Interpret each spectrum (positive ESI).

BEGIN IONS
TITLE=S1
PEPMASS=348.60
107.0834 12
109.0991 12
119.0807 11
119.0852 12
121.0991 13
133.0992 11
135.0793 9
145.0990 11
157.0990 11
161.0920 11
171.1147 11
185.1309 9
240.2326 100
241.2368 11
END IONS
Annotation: Fragments with one fitting formula: 119.0852 C9H11+. It comes off at 1358 s.

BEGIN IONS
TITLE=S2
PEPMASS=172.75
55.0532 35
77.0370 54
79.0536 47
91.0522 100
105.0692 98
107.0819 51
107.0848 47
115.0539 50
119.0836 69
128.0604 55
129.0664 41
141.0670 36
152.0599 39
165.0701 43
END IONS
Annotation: No confident match or formula. It comes off at 1376 s.

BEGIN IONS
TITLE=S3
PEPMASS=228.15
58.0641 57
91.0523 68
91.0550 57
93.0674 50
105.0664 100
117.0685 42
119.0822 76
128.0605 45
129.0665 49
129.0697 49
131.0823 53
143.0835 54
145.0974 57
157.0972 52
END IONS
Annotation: Fragments with one fitting formula: 129.0697 C10H9+. It comes off at 1395 s.

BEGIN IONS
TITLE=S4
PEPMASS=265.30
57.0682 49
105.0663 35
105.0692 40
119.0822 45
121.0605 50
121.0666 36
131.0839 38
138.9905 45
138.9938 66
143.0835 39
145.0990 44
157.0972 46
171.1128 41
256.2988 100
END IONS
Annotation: No annotation. It comes off at 1415 s.

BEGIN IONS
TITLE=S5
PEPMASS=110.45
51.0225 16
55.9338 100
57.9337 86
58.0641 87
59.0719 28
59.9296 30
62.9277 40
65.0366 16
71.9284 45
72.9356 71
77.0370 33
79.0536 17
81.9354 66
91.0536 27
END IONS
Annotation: No confident match or formula. It comes off at 1421 s.

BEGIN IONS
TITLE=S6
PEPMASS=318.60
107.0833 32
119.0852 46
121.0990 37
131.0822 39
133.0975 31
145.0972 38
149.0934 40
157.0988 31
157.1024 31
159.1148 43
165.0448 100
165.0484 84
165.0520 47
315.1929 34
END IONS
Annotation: No annotation. It comes off at 1428 s.

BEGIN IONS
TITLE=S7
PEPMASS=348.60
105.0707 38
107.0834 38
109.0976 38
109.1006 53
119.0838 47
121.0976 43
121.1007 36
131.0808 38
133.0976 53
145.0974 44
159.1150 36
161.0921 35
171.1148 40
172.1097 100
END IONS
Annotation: Fragments with one fitting formula: 121.0976 C4H13N2O2+. It comes off at 1433 s.

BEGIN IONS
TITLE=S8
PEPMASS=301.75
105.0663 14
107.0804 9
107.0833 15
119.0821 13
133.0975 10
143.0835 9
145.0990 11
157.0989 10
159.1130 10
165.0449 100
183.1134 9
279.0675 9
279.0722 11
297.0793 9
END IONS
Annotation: Unknown. It comes off at 1438 s.

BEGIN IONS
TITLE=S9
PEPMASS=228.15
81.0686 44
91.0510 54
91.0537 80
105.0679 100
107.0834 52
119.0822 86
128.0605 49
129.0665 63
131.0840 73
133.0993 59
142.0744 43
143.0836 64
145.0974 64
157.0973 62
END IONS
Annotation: Unassigned. It comes off at 1441 s.

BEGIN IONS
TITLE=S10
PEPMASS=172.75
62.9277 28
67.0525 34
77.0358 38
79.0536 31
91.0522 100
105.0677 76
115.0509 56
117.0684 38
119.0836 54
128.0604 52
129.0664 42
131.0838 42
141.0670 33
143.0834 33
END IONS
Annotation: No annotation. It comes off at 1447 s.

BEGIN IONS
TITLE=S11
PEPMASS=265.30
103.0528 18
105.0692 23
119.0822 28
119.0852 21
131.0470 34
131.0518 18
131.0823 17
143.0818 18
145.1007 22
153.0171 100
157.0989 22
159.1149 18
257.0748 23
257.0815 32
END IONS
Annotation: Unknown. It comes off at 1459 s.

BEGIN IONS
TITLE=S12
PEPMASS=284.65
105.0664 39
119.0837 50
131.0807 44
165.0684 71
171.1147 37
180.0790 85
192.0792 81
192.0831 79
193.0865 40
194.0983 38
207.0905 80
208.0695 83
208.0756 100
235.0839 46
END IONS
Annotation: Not annotated. It comes off at 1462 s.

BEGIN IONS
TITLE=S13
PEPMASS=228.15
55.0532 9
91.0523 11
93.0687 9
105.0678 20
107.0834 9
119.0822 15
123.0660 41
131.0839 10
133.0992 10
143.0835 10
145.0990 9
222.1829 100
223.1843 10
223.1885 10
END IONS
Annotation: Not annotated. It comes off at 1490 s.

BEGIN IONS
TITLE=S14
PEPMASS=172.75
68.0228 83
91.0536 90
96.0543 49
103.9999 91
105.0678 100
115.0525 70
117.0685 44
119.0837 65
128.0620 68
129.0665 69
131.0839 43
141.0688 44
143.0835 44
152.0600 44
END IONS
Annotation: No annotation. It comes off at 1505 s.

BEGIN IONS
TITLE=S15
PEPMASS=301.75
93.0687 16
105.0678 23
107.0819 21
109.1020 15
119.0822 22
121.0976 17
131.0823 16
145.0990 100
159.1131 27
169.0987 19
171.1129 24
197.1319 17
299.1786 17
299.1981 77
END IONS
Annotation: Unassigned. It comes off at 1506 s.

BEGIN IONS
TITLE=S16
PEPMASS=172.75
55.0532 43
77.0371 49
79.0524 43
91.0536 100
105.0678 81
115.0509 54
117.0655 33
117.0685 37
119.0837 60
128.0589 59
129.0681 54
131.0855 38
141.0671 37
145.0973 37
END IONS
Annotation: Unassigned. It comes off at 1531 s.

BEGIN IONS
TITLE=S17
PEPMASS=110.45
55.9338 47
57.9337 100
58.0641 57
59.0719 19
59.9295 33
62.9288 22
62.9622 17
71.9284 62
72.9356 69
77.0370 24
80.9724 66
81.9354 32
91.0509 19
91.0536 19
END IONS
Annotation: Unknown. It comes off at 1535 s.

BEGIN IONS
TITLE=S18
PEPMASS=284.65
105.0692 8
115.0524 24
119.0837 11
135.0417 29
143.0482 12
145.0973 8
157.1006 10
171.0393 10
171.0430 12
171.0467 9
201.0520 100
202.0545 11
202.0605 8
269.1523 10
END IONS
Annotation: Not annotated. It comes off at 1551 s.

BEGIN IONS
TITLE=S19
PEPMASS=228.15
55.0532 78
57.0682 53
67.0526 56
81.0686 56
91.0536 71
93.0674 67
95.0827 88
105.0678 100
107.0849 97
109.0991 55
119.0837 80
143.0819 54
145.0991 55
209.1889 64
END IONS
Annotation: No confident match or formula. It comes off at 1564 s.

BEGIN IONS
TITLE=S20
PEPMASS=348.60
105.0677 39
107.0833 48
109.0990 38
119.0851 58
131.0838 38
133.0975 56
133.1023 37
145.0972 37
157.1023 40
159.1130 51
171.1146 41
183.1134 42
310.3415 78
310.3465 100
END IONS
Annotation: Fragments with one fitting formula: 119.0851 C9H11+. It comes off at 1583 s.

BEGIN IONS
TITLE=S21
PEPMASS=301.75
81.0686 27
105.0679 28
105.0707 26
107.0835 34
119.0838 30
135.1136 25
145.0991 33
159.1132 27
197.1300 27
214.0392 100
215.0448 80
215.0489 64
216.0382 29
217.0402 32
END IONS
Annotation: Unknown. It comes off at 1587 s.

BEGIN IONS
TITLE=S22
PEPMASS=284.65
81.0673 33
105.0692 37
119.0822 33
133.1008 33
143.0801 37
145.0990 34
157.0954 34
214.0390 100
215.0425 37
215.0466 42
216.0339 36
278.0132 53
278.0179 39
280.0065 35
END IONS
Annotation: No confident match or formula. It comes off at 1590 s.

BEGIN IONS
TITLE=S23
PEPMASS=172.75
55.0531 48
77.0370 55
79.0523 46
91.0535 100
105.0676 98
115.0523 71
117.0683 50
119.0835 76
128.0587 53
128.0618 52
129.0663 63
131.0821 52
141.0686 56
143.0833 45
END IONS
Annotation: Not annotated. It comes off at 1614 s.

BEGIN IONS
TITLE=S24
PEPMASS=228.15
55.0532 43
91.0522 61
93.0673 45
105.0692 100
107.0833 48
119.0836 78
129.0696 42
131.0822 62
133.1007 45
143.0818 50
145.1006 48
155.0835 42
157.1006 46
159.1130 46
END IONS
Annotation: Fragments with one fitting formula: 129.0696 C10H9+. It comes off at 1643 s.

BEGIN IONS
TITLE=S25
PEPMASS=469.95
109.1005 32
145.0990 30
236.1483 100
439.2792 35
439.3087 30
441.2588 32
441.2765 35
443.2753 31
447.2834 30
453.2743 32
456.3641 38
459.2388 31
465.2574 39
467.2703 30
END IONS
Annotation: No annotation. It comes off at 1651 s.

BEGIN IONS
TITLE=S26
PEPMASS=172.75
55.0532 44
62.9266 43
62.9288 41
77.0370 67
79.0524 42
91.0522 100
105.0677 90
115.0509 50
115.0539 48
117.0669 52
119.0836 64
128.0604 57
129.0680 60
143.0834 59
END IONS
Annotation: No annotation. It comes off at 1660 s.

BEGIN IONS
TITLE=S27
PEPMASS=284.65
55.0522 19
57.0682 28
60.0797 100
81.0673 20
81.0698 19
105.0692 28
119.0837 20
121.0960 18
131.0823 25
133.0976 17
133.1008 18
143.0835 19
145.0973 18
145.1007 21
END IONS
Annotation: Fragments with one fitting formula: 81.0698 C6H9+. It comes off at 1677 s.

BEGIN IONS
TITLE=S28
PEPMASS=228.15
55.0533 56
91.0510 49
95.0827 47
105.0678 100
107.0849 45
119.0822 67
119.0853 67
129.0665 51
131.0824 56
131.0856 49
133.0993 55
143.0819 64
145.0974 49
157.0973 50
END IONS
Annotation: Fragments with one fitting formula: 119.0853 C9H11+. It comes off at 1684 s.

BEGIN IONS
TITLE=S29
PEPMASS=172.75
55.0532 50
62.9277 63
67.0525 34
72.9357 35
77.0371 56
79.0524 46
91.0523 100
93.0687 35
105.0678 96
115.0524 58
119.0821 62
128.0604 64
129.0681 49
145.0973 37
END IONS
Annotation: Not annotated. It comes off at 1706 s.

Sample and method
Source given for the study: Water
Preparation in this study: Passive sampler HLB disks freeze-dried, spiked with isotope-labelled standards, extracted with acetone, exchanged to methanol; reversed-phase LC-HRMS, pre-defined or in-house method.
Material: river water passive sampler extract
Method: in-house method, reversed-phase LC-HRMS
Accession: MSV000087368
